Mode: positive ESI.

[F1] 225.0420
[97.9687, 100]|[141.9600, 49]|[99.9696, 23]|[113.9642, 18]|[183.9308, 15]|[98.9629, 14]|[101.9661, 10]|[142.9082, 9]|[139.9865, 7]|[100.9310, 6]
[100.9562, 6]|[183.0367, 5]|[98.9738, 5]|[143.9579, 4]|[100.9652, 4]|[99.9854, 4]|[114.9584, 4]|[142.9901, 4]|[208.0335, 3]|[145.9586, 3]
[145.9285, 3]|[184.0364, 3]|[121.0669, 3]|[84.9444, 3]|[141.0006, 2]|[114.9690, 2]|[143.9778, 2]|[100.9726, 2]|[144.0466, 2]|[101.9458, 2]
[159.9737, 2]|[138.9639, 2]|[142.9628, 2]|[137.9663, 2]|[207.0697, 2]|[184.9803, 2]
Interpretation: Reads as inorganic or metal-containing ion. Estimated probability 0.80. tR 289 s.

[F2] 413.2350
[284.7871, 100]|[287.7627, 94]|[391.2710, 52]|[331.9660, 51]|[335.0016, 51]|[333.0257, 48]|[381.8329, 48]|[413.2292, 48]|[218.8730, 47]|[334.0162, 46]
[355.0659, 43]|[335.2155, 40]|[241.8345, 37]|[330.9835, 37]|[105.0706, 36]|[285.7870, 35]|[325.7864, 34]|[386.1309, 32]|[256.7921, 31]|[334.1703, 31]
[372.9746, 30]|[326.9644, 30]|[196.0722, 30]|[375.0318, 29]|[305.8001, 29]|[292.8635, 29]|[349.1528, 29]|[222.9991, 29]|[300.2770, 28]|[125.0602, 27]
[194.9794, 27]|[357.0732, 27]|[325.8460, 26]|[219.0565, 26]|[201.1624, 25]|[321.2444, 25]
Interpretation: No confident match or formula. tR 290 s.

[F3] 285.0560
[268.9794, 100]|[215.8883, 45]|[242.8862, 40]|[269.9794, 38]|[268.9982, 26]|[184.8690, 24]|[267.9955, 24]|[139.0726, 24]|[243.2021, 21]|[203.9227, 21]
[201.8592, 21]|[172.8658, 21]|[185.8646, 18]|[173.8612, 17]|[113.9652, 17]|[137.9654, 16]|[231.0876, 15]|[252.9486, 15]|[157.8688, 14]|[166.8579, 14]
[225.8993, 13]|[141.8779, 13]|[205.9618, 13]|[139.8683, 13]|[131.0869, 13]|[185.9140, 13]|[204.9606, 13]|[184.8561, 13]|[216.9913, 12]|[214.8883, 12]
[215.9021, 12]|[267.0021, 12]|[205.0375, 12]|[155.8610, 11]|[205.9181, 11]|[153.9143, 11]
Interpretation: Reads as inorganic or metal-containing ion. Estimated probability 0.65. tR 291 s.

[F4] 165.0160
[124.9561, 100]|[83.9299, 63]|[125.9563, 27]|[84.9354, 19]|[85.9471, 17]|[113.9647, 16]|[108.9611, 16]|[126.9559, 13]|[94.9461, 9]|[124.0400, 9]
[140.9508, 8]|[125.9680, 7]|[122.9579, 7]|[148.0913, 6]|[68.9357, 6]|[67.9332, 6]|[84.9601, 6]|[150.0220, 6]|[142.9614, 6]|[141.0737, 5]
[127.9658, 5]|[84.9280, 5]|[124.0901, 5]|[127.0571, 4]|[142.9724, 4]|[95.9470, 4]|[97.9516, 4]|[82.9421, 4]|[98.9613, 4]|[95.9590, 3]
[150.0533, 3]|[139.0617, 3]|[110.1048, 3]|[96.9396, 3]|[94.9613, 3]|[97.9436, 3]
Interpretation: Reads as inorganic or metal-containing ion. Estimated probability 0.65. tR 289 s.

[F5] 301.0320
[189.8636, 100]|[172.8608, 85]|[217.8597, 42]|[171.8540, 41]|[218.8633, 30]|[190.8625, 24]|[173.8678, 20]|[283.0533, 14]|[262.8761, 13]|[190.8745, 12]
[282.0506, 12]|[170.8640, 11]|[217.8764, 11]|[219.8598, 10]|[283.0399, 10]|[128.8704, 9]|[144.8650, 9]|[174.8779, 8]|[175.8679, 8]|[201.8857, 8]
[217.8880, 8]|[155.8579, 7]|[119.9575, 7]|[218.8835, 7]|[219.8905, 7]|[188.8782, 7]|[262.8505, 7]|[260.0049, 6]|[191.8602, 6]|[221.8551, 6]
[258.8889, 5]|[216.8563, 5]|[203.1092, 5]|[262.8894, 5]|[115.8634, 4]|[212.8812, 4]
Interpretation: Reads as inorganic or metal-containing ion. Estimated probability 0.80. tR 289 s.

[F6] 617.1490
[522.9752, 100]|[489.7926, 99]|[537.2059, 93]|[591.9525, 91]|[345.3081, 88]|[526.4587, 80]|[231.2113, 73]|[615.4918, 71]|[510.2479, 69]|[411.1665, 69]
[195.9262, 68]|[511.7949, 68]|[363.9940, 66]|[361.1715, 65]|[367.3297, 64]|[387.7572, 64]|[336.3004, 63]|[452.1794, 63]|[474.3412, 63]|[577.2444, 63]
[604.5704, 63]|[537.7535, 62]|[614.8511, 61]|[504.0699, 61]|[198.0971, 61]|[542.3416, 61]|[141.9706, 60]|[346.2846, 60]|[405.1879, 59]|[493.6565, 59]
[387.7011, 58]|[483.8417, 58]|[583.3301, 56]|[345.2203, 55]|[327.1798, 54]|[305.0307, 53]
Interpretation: Tentative composition C27H30NaO15+. tR 291 s.

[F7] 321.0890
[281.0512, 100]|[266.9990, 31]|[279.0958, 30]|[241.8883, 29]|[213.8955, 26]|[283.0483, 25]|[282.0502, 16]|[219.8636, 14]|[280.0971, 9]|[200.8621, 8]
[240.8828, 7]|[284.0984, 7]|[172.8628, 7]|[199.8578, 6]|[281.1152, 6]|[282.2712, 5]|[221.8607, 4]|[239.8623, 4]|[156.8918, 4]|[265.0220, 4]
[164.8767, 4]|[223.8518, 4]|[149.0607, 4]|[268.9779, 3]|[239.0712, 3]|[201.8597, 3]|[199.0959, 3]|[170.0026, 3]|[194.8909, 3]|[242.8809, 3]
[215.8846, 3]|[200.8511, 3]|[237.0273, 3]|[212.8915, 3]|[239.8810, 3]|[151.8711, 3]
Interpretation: Reads as siloxane background ion. Estimated probability 0.95. tR 291 s.

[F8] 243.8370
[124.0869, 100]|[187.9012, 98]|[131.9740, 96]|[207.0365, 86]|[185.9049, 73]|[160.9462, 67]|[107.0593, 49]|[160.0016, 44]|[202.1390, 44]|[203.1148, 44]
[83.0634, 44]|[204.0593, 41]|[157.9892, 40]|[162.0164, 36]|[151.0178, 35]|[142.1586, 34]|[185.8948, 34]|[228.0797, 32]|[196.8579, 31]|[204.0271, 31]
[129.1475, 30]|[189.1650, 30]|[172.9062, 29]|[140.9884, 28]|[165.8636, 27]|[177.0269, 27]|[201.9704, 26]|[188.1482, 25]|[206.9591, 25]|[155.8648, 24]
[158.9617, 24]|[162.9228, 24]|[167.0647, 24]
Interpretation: No confident match or formula. tR 288 s.

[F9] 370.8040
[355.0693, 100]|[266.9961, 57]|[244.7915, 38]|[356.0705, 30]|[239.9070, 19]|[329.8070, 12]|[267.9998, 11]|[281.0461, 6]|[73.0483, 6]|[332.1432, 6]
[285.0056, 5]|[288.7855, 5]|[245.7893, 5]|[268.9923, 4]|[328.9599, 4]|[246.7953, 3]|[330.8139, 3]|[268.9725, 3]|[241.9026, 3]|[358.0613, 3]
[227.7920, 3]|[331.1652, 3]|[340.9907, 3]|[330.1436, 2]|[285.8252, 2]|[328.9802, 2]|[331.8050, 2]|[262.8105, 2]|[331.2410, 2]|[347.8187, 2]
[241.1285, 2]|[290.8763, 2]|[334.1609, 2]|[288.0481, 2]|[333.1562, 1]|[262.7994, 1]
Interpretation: Reads as siloxane background ion. Estimated probability 0.95. tR 288 s.

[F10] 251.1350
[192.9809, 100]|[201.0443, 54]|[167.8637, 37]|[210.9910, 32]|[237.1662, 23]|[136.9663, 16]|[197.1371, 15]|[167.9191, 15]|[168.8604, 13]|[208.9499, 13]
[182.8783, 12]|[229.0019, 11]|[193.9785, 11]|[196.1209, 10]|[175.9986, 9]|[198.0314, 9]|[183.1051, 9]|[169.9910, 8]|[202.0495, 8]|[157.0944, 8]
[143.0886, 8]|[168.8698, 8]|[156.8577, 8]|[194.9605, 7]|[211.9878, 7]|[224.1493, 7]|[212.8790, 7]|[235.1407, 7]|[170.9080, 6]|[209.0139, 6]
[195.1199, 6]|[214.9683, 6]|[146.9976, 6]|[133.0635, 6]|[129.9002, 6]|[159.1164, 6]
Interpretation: No annotation. tR 290 s.

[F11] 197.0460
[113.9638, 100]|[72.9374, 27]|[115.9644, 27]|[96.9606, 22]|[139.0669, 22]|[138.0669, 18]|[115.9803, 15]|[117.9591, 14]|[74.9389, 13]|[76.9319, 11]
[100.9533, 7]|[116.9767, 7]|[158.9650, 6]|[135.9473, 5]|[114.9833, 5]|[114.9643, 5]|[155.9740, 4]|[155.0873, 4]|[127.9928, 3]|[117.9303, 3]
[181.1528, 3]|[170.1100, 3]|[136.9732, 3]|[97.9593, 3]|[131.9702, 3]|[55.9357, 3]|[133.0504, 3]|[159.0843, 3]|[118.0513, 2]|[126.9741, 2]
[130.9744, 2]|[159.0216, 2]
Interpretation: Reads as iron adduct ion (FeC3H15N3O3+). Estimated probability 0.79. tR 289 s.

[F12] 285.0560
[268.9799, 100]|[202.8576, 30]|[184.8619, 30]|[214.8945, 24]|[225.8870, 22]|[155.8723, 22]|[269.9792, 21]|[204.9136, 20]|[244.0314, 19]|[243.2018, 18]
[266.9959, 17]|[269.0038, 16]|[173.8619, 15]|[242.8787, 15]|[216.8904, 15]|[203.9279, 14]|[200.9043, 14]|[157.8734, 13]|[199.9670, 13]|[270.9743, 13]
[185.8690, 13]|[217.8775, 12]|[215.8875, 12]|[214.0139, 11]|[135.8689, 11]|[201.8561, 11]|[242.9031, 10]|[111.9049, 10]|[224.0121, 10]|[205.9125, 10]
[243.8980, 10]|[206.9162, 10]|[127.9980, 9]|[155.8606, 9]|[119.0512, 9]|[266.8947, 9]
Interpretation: Reads as inorganic or metal-containing ion. Estimated probability 0.65. tR 290 s.

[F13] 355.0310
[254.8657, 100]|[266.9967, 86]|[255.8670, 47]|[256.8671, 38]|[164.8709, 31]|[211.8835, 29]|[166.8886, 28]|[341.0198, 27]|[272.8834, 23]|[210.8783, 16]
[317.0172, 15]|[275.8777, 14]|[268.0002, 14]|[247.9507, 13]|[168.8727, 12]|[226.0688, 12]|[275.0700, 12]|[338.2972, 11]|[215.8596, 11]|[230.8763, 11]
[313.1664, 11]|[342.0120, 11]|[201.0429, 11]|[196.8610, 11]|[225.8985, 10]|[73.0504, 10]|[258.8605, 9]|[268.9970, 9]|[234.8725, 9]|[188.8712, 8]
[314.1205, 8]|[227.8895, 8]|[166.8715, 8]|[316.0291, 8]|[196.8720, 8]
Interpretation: Reads as inorganic or metal-containing ion. Estimated probability 0.65. tR 292 s.

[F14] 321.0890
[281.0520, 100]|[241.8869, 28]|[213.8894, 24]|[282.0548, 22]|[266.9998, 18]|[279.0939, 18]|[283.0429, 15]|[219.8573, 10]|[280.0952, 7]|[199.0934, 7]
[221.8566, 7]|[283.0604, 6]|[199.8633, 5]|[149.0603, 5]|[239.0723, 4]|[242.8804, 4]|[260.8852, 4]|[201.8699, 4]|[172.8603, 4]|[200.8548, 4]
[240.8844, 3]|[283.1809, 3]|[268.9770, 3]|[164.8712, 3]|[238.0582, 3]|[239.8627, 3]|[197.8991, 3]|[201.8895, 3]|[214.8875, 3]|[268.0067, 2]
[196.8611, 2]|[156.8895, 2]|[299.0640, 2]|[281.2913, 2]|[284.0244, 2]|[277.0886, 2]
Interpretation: Reads as siloxane background ion. Estimated probability 0.95. tR 290 s.

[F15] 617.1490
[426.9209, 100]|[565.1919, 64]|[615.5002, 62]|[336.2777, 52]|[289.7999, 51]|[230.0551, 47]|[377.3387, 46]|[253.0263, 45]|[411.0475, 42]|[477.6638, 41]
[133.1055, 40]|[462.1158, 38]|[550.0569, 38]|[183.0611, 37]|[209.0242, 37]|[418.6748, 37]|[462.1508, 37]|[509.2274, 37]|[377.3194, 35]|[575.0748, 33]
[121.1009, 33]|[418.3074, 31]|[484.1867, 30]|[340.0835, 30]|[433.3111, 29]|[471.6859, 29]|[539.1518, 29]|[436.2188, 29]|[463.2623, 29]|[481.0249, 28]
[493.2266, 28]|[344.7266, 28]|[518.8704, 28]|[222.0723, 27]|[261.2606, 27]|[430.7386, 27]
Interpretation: Tentative composition C27H30NaO15+. This scan alone may not settle the call. Much of the strong signal is not assigned to this ion. tR 291 s.

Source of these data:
MS platform: Xevo TQ MS
Study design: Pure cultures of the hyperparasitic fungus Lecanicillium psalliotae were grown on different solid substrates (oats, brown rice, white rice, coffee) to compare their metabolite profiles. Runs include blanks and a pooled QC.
Sample: run type: blank
Data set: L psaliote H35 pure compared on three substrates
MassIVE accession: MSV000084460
